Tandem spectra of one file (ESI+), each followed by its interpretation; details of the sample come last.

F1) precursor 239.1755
81.0701:3[C6H9+ (loss of C7H14N2O2)] 123.0806:2[C8H11O+ (loss of C5H12N2O)] 123.1169:40[C9H15+ (loss of C4H8N2O2)] 166.0864:29[C9H12NO2+ (loss of C4H11N)] 222.1490:2[C13H20NO2+ (loss of NH3)] 239.1755:100[C13H23N2O2+ (precursor)]
Result: Tentatively 1-(2,2,6,6-tetramethylpiperidin-4-yl)pyrrolidine-2,5-dione, CC1(C)CC(N2C(=O)CCC2=O)CC(C)(C)N1 (C13H22N2O2, [M+H]+). (p = 0.54). Elutes at 32 s.
Possible structures for C13H22N2O2 [M+H]+ (probability): 1-(2,2,6,6-tetramethylpiperidin-4-yl)pyrrolidine-2,5-dione, CC1(C)CC(N2C(=O)CCC2=O)CC(C)(C)N1 (0.54); not listed (0.46)

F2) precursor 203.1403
79.0545:2[C6H7+ (loss of C3H12N2O3)] 81.0701:3[C6H9+ (loss of C3H10N2O3)] 83.0492:2[C5H7O+ (loss of C4H12N2O2)] 84.0448:1[C4H6NO+ (loss of C5H13NO2)] 84.0812:1[C5H10N+ (loss of C4H9NO3)] 84.9600:1 85.0286:2[C4H5O2+ (loss of C5H14N2O)] 85.0651:1[C5H9O+ (loss of C4H10N2O2)] 93.0702:1[C7H9+ (loss of C2H10N2O3)] 95.0857:1[C7H11+ (loss of C2H8N2O3)] 97.0649:1[C6H9O+ (loss of C3H10N2O2)] 98.0963:1[C6H12N+ (loss of C3H7NO3)] 100.0758:1[C5H10NO+ (loss of C4H9NO2)] 109.0647:2[C7H9O+ (loss of C2H10N2O2)] 112.0758:7[C6H10NO+ (loss of C3H9NO2)] 112.0880:1 113.0842:3 123.1170:5 125.0961:1[C8H13O+ (loss of CH6N2O2)] 127.0755:14[C7H11O2+ (loss of C2H8N2O)] 140.1071:14[C8H14NO+ (loss of CH5NO2)] 155.1307:5 158.1183:1[C8H16NO2+ (loss of CH3NO)] 162.0077:2 167.1063:1 170.1178:2 187.1203:2 203.1393:100[C9H19N2O3+ (precursor)]
Result: Ion formula probably C9H19N2O3+. (p = 0.84). Elutes at 66 s.

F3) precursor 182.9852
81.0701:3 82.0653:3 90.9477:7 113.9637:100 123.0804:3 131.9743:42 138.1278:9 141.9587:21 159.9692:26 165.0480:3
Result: Likely inorganic or metal-containing ion. (p = 0.80). Elutes at 34 s.

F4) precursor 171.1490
79.0546:5[C6H7+ (loss of C3H12N2O)] 83.0492:5[C5H7O+ (loss of C4H12N2)] 83.0857:3[C6H11+ (loss of C3H8N2O)] 88.9527:27 89.0709:3[C3H9N2O+ (loss of C6H10)] 93.0698:5[C7H9+ (loss of C2H10N2O)] 95.0492:5 96.0807:11[C6H10N+ (loss of C3H9NO)] 97.0075:3 97.0282:4 97.0649:31[C6H9O+ (loss of C3H10N2)] 106.9631:5 107.0491:3 107.0859:3[C8H11+ (loss of CH8N2O)] 111.0441:18 111.0804:10[C7H11O+ (loss of C2H8N2)] 113.1074:5[C6H13N2+ (loss of C3H6O)] 114.0915:3[C6H12NO+ (loss of C3H7N)] 124.9737:3 125.0598:27 125.0959:4[C8H13O+ (loss of CH6N2)] 135.0803:3 148.0186:4 153.0548:10 153.0907:3 153.1386:7[C9H17N2+ (loss of H2O)] 154.1227:14[C9H16NO+ (loss of NH3)] 171.1492:100[C9H19N2O+ (precursor)]
Result: Likely formula C9H18N2O ([M+H]+, ion C9H19N2O+). (p = 0.85). Elutes at 37 s.

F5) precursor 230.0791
93.0700:5[C7H9+ (loss of C4H4NNaO3)] 135.0801:8[C9H11O+ (loss of C2H2NNaO2)] 153.0910:9[C9H13O2+ (loss of C2NNaO)] 177.0908:7[C11H13O2+ (loss of NNaO)] 195.1021:5 212.0670:6 230.0787:100[C11H13NNaO3+ (precursor)]
Result: Likely formula C11H13NO3 ([M+Na]+, ion C11H13NNaO3+). (p = 0.79). Elutes at 71 s.
Possible structures for C11H13NO3 [M+Na]+ (probability): N-acetylphenylalanine, CC(=O)NC(Cc1ccccc1)C(=O)O (0.13); not listed (0.87)

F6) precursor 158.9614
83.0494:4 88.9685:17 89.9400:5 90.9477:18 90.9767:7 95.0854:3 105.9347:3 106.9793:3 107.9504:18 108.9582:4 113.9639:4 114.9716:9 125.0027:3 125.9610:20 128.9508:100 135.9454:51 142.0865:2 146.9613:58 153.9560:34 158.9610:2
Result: Likely inorganic or metal-containing ion. (p = 0.80). Elutes at 32 s.

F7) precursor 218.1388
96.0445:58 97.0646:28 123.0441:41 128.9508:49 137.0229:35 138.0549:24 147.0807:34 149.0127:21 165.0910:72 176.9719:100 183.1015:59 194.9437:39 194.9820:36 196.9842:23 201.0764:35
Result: Ion formula probably C10H20NO4+. Elutes at 38 s.

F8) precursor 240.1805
89.0599:46[C4H9O2+ (loss of C6H17NO3)] 107.0703:5[C4H11O3+ (piece *OCCOCCO)] 107.0856:2 123.1169:3 124.1202:4 133.0858:25 167.0901:3 177.1122:7[C8H17O4+ (loss of C2H9NO)] 184.9975:2 195.1227:100[C8H19O5+ (loss of C2H7N)] 240.1797:15[C10H26NO5+ (precursor)]
Result: [M+NH4]+ of C10H22O5, probably 3,6,9,12-Tetraoxatetradecan-1-ol, CCOCCOCCOCCOCCO. Class: Organooxygen compounds. (p = 0.72). Elutes at 38 s.
Possible structures for C10H22O5 [M+NH4]+ (probability): 3,6,9,12-Tetraoxatetradecan-1-ol, CCOCCOCCOCCOCCO (0.72); not listed (0.28)

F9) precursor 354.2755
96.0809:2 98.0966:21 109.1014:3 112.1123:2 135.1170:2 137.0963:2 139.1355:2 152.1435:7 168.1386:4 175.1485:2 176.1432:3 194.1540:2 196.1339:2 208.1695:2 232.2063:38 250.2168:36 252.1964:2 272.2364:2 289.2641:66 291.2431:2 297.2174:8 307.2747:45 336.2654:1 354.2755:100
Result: Likely formula C19H35N3O3 ([M+H]+, ion C19H36N3O3+). Elutes at 83 s.

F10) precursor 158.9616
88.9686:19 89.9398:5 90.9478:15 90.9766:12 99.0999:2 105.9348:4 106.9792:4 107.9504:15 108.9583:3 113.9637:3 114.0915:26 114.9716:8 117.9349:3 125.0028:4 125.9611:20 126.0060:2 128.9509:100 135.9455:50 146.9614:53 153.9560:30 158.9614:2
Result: Likely inorganic or metal-containing ion. (p = 0.80). Elutes at 61 s.

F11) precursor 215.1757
81.0701:1[C6H9+ (loss of C5H14N2O2)] 84.0811:5[C5H10N+ (loss of C6H13NO2)] 84.9599:1 86.0603:1[C4H8NO+ (loss of C7H15NO)] 95.0854:1[C7H11+ (loss of C4H12N2O2)] 97.0644:1[C6H9O+ (loss of C5H14N2O)] 100.0759:2[C5H10NO+ (loss of C6H13NO)] 110.0965:1[C7H12N+ (loss of C4H11NO2)] 116.0707:2[C5H10NO2+ (loss of C6H13N)] 123.0806:1[C8H11O+ (loss of C3H12N2O)] 123.1170:9[C9H15+ (loss of C2H8N2O2)] 126.0915:12[C7H12NO+ (loss of C4H11NO)] 138.1279:11[C9H16N+ (loss of C2H7NO2)] 151.0753:1 156.1385:5[C9H18NO+ (loss of C2H5NO)] 159.1134:1[C7H15N2O2+ (loss of C4H8)] 182.1540:4 187.1801:1[C10H23N2O+ (loss of CO)] 204.9336:1 215.1757:100[C11H23N2O2+ (precursor)]
Result: Tentatively N-(1-hydroxy-2,2,6,6-tetramethylpiperidin-4-yl)acetamide, CC(=O)NC1CC(C)(C)N(O)C(C)(C)C1 (C11H22N2O2, [M+H]+). (p = 0.63). Elutes at 42 s.
Possible structures for C11H22N2O2 [M+H]+ (probability): N-(1-hydroxy-2,2,6,6-tetramethylpiperidin-4-yl)acetamide, CC(=O)NC1CC(C)(C)N(O)C(C)(C)C1 (0.63); N-(1-hydroxy-2,2,6,6-tetramethylpiperidin-3-yl)acetamide, CC(=O)NC1CCC(C)(C)N(O)C1(C)C (0.03); N-(1-hydroxy-2,2,5,6-tetramethylpiperidin-4-yl)acetamide, CC(=O)NC1CC(C)(C)N(O)C(C)C1C (0.03); not listed (0.31)

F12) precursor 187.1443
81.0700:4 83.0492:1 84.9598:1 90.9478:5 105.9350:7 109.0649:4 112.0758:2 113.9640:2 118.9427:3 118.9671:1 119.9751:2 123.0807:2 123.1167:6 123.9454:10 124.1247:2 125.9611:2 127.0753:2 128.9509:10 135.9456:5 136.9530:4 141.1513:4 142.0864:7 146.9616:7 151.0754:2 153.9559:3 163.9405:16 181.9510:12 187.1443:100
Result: Likely inorganic or metal-containing ion. (p = 0.80). Elutes at 42 s.

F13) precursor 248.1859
77.9657:4 79.0547:5[C6H7+ (loss of C6H19NO4)] 81.0700:9[C6H9+ (loss of C6H17NO4)] 85.0652:7[C5H9O+ (loss of C7H17NO3)] 87.9108:4 97.0649:20[C6H9O+ (loss of C6H17NO3)] 107.0853:6[C8H11+ (loss of C4H15NO4)] 121.1010:6[C9H13+ (loss of C3H13NO4)] 127.0755:100[C7H11O2+ (loss of C5H15NO2)] 141.9964:4 145.0860:6[C7H13O3+ (loss of C5H13NO)] 149.0965:18[C10H13O+ (loss of C2H13NO3)] 153.0912:8[C9H13O2+ (loss of C3H13NO2)] 167.1068:22[C10H15O2+ (loss of C2H11NO2)] 177.0906:22 185.1173:30[C10H17O3+ (loss of C2H9NO)] 195.1017:54 203.0729:7 203.1275:39[C10H19O4+ (loss of C2H7N)] 213.1121:31 224.9274:13 231.1227:19
Result: Likely formula C12H22O4 ([M+NH4]+, ion C12H26NO4+). (p = 0.78). Elutes at 58 s.

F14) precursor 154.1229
79.0546:5[C6H7+ (loss of C3H9NO)] 81.0574:5 81.0702:5[C6H9+ (loss of C3H7NO)] 83.0494:80[C5H7O+ (loss of C4H9N)] 84.0811:4[C5H10N+ (loss of C4H6O)] 84.9600:4 93.0702:4[C7H9+ (loss of C2H7NO)] 94.0653:5[C6H8N+ (loss of C3H8O)] 95.0856:6[C7H11+ (loss of C2H5NO)] 96.0807:11[C6H10N+ (loss of C3H6O)] 98.0965:4[C6H12N+ (loss of C3H4O)] 108.0807:7[C7H10N+ (loss of C2H6O)] 109.0285:10 112.0760:11[C6H10NO+ (loss of C3H6)] 112.1126:4[C7H14N+ (loss of C2H2O)] 113.9638:4 122.0964:25[C8H12N+ (loss of CH4O)] 124.0758:4[C7H10NO+ (loss of C2H6)] 126.0917:10[C7H12NO+ (loss of C2H4)] 136.0756:24 140.9162:4 154.1228:100[C9H16NO+ (precursor)]
Result: Likely formula C9H15NO ([M+H]+, ion C9H16NO+). (p = 0.74). Elutes at 46 s.

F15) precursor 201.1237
81.0702:3 94.0652:17[C6H8N+ (loss of C3H9NO3)] 96.0808:4 98.0601:18[C5H8NO+ (loss of C4H9NO2)] 111.0680:83 112.0760:2 120.0807:3 131.9744:3 136.1120:5 138.0914:100[C8H12NO+ (loss of CH5NO2)] 153.1150:13 156.1022:13[C8H14NO2+ (loss of CH3NO)] 171.1253:5
Result: Ion formula probably C9H17N2O3+. (p = 0.84). Elutes at 81 s.

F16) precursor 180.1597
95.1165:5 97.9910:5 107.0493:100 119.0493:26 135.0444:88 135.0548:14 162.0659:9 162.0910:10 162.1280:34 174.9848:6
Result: No annotation. Elutes at 41 s.

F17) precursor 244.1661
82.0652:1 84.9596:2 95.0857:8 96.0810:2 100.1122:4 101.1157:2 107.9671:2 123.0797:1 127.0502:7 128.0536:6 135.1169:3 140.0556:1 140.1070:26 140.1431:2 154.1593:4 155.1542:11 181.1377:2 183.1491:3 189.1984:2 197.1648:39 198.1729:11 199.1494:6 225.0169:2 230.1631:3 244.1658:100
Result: Fragments with one fitting formula: 155.1542 C9H19N2+, 154.1593 C10H20N+, 135.1169 C10H15+, 127.0502 C5H7N2O2+, 100.1122 C6H14N+, 95.0857 C7H11+. Candidate ion formulas, none certain: C11H22N3O3+ 0.14. Elutes at 33 s.

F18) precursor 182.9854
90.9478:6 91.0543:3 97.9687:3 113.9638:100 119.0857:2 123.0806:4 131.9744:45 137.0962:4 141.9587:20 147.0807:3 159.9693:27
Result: Likely inorganic or metal-containing ion. A better scan would help confirm this. (p = 0.78). Elutes at 82 s.

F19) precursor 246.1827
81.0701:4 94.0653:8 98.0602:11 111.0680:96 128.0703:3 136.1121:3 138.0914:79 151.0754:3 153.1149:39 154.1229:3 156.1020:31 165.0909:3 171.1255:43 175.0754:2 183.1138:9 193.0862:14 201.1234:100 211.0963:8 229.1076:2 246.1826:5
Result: Fragments with one fitting formula: 98.0602 C5H8NO+, 94.0653 C6H8N+. Elutes at 76 s.

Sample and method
Sample origin: Marinobacter
MS platform: Q Exactive
Preparation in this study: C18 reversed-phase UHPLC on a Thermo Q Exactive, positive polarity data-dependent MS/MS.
Dataset: Bacterial inhibitory zone exp 20190118
Keywords: bacteria
Repository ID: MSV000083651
